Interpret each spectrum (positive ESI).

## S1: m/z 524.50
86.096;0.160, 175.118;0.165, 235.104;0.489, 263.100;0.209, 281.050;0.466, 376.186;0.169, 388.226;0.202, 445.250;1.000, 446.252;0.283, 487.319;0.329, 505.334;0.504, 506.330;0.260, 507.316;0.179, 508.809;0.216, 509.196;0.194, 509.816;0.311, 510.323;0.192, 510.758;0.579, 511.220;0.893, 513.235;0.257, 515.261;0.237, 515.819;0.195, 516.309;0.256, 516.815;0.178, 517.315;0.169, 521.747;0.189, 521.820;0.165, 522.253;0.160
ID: Reads as siloxane background ion. This scan alone may not settle the call. Estimated probability 0.93. Observed at 481 s.

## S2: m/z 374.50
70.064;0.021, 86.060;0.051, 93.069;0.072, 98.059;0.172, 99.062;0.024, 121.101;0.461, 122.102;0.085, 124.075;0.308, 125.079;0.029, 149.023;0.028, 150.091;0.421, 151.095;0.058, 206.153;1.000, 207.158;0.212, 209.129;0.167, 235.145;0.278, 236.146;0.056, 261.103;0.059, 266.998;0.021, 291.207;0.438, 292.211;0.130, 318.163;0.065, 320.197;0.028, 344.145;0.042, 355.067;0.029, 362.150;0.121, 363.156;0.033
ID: Reads as siloxane background ion. This scan alone may not settle the call. Estimated probability 0.93. Observed at 481 s.

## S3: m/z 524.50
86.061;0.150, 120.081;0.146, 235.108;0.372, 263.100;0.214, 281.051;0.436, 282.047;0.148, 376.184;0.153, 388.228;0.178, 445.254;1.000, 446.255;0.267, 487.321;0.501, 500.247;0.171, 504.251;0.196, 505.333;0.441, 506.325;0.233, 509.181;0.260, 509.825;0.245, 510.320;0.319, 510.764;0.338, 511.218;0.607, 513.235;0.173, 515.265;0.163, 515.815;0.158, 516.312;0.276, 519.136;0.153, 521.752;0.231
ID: Reads as siloxane background ion. This scan alone may not settle the call. Estimated probability 0.93. Observed at 481 s.

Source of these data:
Source: Homo sapiens
Acquired on: TripleTOF 5600+
Run details: clinical group: NASH without carcinoma; material: serum; method: SWATH positive mode
Title: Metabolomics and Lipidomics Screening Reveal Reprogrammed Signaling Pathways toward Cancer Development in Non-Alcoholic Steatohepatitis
